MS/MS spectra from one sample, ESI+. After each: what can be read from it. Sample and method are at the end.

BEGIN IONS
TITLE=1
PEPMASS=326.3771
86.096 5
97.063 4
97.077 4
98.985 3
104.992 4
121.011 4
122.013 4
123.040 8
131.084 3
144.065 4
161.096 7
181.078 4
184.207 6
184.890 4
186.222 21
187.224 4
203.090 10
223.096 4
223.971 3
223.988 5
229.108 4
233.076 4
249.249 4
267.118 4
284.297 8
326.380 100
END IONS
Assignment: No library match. No confident formula. Low-mass fragments fit 97.077 C5H9N2+, 86.096 C5H12N+. Retention 9.3 min.

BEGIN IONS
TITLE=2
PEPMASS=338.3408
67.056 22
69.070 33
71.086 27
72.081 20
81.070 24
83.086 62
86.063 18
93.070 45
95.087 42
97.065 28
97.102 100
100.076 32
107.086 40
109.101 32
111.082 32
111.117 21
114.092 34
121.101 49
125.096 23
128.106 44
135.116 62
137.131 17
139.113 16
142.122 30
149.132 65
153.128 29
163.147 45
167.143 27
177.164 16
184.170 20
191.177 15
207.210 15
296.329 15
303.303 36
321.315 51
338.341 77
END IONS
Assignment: Fragments: 149.132 C11H17+, 135.116 C10H15+, 97.102 C7H13+, 83.086 C6H11+. Likely formula C22H43NO ([M+H]+, ion C22H44NO+). Class: Fatty Acyls. Estimated probability 0.95. Retention 10.0 min.

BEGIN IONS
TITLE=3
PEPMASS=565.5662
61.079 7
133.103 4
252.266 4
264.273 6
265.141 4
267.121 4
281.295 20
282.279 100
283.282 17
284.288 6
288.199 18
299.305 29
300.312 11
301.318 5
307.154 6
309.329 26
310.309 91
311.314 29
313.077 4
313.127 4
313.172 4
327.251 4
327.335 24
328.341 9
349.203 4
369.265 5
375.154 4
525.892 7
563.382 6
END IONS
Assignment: Tentatively N-[2-(hexadecanoylamino)ethyl]octadecanamide, CCCCCCCCCCCCCCCCCC(=O)NCCNC(=O)CCCCCCCCCCCCCCC or a related isomer (C36H72N2O2, [M+H]+). A better scan would help confirm this. Estimated probability 0.68. Retention 10.6 min.
Possible structures for C36H72N2O2 [M+H]+ (probability): N-[2-(hexadecanoylamino)ethyl]octadecanamide, CCCCCCCCCCCCCCCCCC(=O)NCCNC(=O)CCCCCCCCCCCCCCC: 0.68 | not listed: 0.32

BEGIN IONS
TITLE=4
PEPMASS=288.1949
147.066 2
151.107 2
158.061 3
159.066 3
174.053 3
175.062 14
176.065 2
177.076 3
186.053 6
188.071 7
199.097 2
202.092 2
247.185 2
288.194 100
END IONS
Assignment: Composition C18H26NO2+; not identified further. A better scan would help confirm this. Retention 10.8 min.

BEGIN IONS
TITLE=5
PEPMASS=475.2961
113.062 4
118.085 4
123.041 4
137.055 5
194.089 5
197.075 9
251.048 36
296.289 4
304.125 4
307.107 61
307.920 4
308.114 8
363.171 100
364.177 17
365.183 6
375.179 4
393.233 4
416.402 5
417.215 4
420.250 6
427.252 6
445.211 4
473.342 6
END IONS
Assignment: [M+H]+ of C28H43O4P; best candidate, uncertain: bis(2,4-ditert-butylphenyl) hydrogen phosphate, CC(C)(C)c1ccc(OP(=O)(O)Oc2ccc(C(C)(C)C)cc2C(C)(C)C)c(C(C)(C)C)c1. Class: Organic phosphoric acids and derivatives. Estimated probability 0.66. Retention 9.7 min.
Possible structures for C28H43O4P [M+H]+ (probability): bis(2,4-ditert-butylphenyl) hydrogen phosphate, CC(C)(C)c1ccc(OP(=O)(O)Oc2ccc(C(C)(C)C)cc2C(C)(C)C)c(C(C)(C)C)c1: 0.66 | not listed: 0.34

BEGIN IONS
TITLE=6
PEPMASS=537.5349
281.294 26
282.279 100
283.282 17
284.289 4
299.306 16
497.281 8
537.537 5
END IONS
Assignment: Tentatively N-[2-(hexadecanoylamino)ethyl]hexadecanamide, CCCCCCCCCCCCCCCC(=O)NCCNC(=O)CCCCCCCCCCCCCCC or a related isomer (C34H68N2O2, [M+H]+). Class: Fatty Acyls. A better scan would help confirm this. Estimated probability 0.58. Retention 10.7 min.
Possible structures for C34H68N2O2 [M+H]+ (probability): N-[2-(hexadecanoylamino)ethyl]hexadecanamide, CCCCCCCCCCCCCCCC(=O)NCCNC(=O)CCCCCCCCCCCCCCC: 0.58 | not listed: 0.42

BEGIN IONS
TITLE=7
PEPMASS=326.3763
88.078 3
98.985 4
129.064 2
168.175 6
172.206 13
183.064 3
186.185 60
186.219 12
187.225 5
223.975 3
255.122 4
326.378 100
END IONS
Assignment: Best ion formula, uncertain: C22H48N+. Retention 10.0 min.

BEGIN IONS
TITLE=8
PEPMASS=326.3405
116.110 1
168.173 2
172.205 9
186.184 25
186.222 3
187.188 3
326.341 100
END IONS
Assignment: Best ion formula, uncertain: C21H44NO+. A better scan would help confirm this. Estimated probability 0.74. Retention 10.0 min.

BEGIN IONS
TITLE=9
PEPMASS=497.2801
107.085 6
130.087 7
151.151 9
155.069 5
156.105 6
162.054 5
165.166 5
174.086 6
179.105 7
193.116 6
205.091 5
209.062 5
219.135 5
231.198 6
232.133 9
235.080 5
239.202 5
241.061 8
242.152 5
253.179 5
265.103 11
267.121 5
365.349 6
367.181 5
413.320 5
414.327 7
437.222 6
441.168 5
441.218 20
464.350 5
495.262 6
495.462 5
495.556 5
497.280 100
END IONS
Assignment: [M+H]+ of C24H40N4O5S; best candidate, uncertain: Cc1c(C)c(S(=O)(=O)NC(N)=NCCCC(N)C(=O)OC(C)(C)C)c(C)c2c1OC(C)(C)CC2. A better scan would help confirm this. Estimated probability 0.52. Retention 10.2 min.
Possible structures for C24H40N4O5S [M+H]+ (probability): Cc1c(C)c(S(=O)(=O)NC(N)=NCCCC(N)C(=O)OC(C)(C)C)c(C)c2c1OC(C)(C)CC2: 0.52 | not listed: 0.48

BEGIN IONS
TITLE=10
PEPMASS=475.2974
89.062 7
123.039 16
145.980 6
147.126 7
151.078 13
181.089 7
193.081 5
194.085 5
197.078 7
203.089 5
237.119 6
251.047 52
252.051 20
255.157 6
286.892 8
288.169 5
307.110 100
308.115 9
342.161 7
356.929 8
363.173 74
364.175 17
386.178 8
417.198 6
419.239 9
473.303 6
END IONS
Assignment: Likely formula C28H43O4P ([M+H]+, ion C28H44O4P+). Class: Organic phosphoric acids and derivatives. A better scan would help confirm this. Estimated probability 0.85. Retention 10.8 min.
Possible structures for C28H43O4P [M+H]+ (probability): bis(2,4-ditert-butylphenyl) hydrogen phosphate, CC(C)(C)c1ccc(OP(=O)(O)Oc2ccc(C(C)(C)C)cc2C(C)(C)C)c(C(C)(C)C)c1: 0.47 | not listed: 0.53

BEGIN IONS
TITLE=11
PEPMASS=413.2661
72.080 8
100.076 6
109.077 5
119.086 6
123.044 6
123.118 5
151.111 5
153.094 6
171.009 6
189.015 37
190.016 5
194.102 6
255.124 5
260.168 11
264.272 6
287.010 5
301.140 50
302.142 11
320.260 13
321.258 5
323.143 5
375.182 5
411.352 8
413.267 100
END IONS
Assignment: Fragment formulas: 321.258 C24H33+, 301.140 C16H22NaO4+, 189.015 C8H6NaO4+, 123.118 C9H15+, 123.044 C7H7O2+, 119.086 C9H11+. Tentatively Dioctyl Phthalate, CCCCCCCCOC(=O)c1ccccc1C(=O)OCCCCCCCC or a related isomer (C24H38O4, [M+Na]+). Class: Benzene and substituted derivatives. Estimated probability 0.55. Retention 9.8 min.
Possible structures for C24H38O4 [M+Na]+ (probability): Dioctyl Phthalate, CCCCCCCCOC(=O)c1ccccc1C(=O)OCCCCCCCC: 0.33 | Diisooctyl phthalate, CC(C)CCCCCOC(=O)c1ccccc1C(=O)OCCCCCC(C)C: 0.21 | CCCCCCC(C)OC(=O)c1ccccc1C(=O)OC(C)CCCCCC: 0.04 | not listed: 0.42

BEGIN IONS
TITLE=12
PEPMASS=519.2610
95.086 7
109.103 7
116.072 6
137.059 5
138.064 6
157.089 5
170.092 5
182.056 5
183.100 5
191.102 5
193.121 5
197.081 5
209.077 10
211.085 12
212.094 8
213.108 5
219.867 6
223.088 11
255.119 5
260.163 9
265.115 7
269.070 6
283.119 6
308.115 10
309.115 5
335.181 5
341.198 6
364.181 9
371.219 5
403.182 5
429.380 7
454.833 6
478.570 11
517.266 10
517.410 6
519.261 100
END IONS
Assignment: Best ion formula, uncertain: C24H40N4NaO5S+. Another ion of the same compound would help confirm this. Estimated probability 0.51. Retention 9.6 min.

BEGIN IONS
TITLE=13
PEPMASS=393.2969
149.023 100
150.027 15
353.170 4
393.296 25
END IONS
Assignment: Likely formula C22H42O4 ([M+Na]+, ion C22H42NaO4+). Retention 9.8 min.

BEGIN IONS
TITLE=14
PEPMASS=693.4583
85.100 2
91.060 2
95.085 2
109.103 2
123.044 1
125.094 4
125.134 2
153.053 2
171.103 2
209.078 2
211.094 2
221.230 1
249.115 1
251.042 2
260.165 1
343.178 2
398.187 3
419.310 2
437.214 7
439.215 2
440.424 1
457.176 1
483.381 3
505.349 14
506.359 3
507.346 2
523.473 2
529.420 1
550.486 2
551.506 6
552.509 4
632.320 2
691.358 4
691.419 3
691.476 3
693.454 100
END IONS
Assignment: Best ion formula, uncertain: C37H66NaO10+. Retention 9.7 min.

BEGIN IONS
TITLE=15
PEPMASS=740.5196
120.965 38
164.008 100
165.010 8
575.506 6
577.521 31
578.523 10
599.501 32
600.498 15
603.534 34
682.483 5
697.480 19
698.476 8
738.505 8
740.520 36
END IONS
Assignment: Likely formula C39H76NO8P ([M+Na]+, ion C39H76NNaO8P+). Class: Glycerophospholipids. Estimated probability 0.77. Retention 9.6 min.

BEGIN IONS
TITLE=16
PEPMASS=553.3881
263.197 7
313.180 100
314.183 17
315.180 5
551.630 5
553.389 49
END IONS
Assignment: Likely formula C30H58O5S ([M+Na]+, ion C30H58NaO5S+). Estimated probability 0.71. Retention 10.7 min.
Possible structures for C30H58O5S [M+Na]+ (probability): Didodecyl 3,3'-sulphinylbispropionate, CCCCCCCCCCCCOC(=O)CC[S+]([O-])CCC(=O)OCCCCCCCCCCCC: 0.37 | not listed: 0.63

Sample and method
Sample origin: Pseudomonas aeruginosa
Acquired on: impact
Medium: Cordwell artificial sputum medium
Strain: PAO1
Setting: static 24-well plate, 37 C
Time: 72 h
Porcine gastric mucin % w/v: 1
Title: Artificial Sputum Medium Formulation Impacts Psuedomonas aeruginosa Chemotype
Tags: artificial sputum medium, ASM, Biofilm
Accession: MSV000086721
